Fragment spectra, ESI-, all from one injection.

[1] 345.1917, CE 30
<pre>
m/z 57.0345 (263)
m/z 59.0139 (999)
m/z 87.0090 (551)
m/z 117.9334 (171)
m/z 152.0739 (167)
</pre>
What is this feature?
Best ion formula, uncertain: C17H29O7-. This scan alone may not settle the call. The spectrum may be mixed. Retention time: 1.1 min.
Peaks: 87.0090 C3H3O3- | 59.0139 C2H3O2- | 57.0345 C3H5O-

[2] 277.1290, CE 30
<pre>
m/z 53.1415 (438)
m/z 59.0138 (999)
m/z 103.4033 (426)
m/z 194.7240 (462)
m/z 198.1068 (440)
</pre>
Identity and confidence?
Composition C12H21O7-; not identified further. This scan alone may not settle the call. Much of the strong signal is not assigned to this ion. The spectrum may be mixed. Retention time: 1.1 min.

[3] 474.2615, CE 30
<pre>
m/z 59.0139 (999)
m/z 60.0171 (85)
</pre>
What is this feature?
Best ion formula, uncertain: C23H41NO7P-. Another ion of the same compound would help confirm this. The spectrum may be mixed. Retention time: 1.2 min.
Peaks: 59.0139 C2H3O2-

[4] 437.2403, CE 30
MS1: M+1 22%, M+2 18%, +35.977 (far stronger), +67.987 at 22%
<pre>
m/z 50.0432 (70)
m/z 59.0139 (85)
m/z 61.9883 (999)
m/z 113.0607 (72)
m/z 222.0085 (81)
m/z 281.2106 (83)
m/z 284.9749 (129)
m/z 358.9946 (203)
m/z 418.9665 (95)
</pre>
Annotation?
Formula: undetermined. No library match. Retention time: 1.1 min.

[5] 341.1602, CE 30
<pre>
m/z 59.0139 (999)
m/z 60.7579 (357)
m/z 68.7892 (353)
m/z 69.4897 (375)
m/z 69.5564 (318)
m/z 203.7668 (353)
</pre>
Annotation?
Composition C17H25O7-; not identified further. This scan alone may not settle the call. The spectrum may be mixed. Retention time: 1.1 min.

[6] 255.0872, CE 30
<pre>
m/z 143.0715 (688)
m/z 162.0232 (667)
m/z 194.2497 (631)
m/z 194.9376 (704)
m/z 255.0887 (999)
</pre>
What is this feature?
Composition C12H15O6-; not identified further. This scan alone may not settle the call. The spectrum may be mixed. Retention time: 1.1 min.

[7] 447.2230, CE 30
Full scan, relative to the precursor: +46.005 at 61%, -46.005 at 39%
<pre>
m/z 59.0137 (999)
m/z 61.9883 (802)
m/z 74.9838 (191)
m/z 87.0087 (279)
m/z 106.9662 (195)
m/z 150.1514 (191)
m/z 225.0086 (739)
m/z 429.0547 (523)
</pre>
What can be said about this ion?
Composition C21H35O10-; not identified further. Another ion of the same compound would help confirm this. Much of the strong signal is not assigned to this ion. Retention time: 1.1 min.

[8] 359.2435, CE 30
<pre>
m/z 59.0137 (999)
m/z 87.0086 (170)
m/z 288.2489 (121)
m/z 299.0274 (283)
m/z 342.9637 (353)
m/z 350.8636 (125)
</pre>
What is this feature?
Best ion formula, uncertain: C19H35O6-. Another ion of the same compound would help confirm this. The spectrum may be mixed. Retention time: 1.0 min.
Peaks: 87.0086 C3H3O3- | 59.0137 C2H3O2-

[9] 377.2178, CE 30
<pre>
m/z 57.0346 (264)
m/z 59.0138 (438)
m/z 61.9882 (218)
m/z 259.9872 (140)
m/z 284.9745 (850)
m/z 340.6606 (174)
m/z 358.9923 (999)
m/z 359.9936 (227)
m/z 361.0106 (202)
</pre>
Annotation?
Best ion formula, uncertain: C18H33O8-. Another ion of the same compound would help confirm this. Much of the strong signal is not assigned to this ion. The spectrum may be mixed. Retention time: 1.0 min.

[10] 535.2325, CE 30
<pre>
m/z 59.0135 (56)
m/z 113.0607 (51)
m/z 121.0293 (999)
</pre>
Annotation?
Formula: undetermined. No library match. Retention time: 1.2 min.

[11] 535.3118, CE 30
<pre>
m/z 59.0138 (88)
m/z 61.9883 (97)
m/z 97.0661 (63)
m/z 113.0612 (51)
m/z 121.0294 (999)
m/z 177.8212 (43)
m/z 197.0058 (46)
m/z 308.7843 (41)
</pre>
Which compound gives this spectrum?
Formula: undetermined. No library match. The spectrum may be mixed. Retention time: 1.2 min.

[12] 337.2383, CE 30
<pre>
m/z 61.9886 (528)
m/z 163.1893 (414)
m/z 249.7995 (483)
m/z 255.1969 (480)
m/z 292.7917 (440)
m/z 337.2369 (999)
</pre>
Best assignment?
Best ion formula, uncertain: C20H33O4-. Much of the strong signal is not assigned to this ion. Retention time: 1.3 min.

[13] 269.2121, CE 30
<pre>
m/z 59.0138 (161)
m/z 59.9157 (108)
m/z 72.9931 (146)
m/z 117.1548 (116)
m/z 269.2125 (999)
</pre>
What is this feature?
Best ion formula, uncertain: C16H29O3-. The spectrum may be mixed. Retention time: 1.1 min.
Peaks: 269.2125 precursor | 72.9931 C2HO3- | 59.0138 C2H3O2-

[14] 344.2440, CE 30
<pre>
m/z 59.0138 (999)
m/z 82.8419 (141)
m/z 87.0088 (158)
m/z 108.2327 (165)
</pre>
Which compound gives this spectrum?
Best ion formula, uncertain: C18H34NO5-. Retention time: 1.1 min.
Peaks: 87.0088 C3H3O3- | 59.0138 C2H3O2-

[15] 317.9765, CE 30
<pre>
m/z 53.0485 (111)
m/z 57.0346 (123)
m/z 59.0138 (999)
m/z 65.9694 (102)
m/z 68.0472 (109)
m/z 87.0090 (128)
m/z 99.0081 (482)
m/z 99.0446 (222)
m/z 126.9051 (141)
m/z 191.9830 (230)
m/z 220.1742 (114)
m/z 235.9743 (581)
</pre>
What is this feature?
Reads as salt cluster ion (C6H11NO8PNaK-). The spectrum may be mixed. Retention time: 1.1 min.

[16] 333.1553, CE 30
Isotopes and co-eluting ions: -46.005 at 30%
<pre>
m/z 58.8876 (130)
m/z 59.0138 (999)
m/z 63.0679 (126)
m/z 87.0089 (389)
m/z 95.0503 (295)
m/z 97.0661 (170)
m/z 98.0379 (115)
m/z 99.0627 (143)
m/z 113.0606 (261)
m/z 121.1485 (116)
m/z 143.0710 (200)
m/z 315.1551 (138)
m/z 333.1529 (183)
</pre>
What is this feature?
Best ion formula, uncertain: C15H25O8-. Retention time: 1.1 min.
Peaks: 333.1529 precursor | 143.0710 C7H11O3- | 113.0606 C6H9O2- | 97.0661 C6H9O- | 95.0503 C6H7O- | 87.0089 C3H3O3- | 59.0138 C2H3O2-

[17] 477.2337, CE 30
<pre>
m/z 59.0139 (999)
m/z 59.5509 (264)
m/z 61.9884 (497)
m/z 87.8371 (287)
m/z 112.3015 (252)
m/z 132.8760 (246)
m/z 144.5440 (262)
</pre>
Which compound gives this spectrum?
Best ion formula, uncertain: C22H37O11-. This scan alone may not settle the call. Much of the strong signal is not assigned to this ion. The spectrum may be mixed. Retention time: 1.3 min.

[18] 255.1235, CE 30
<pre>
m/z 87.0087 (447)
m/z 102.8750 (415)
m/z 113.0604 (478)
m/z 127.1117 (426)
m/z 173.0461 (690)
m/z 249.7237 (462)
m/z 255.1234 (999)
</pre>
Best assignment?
Best ion formula, uncertain: C13H19O5-. This scan alone may not settle the call. The spectrum may be mixed. Retention time: 1.2 min.
Peaks: 255.1234 precursor | 173.0461 C7H9O5- (C6H10 lost) | 113.0604 C6H9O2- | 87.0087 C3H3O3-

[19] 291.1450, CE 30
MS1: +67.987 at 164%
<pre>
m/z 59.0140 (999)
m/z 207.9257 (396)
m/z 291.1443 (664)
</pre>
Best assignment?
Best ion formula, uncertain: C13H23O7-. This scan alone may not settle the call. Retention time: 1.1 min.
Peaks: 291.1443 precursor | 59.0140 C2H3O2-

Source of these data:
Species: Caenorhabditis elegans
Instrument: Thermo Orbitrap ID-X Tribrid
Method: negative mode lipidomics, C18
Material: whole worms (day 1 adults)
Time: day 1 adult
Genotype: wild type
Medium: NGM plates with OP50, 51 mM NaCl
This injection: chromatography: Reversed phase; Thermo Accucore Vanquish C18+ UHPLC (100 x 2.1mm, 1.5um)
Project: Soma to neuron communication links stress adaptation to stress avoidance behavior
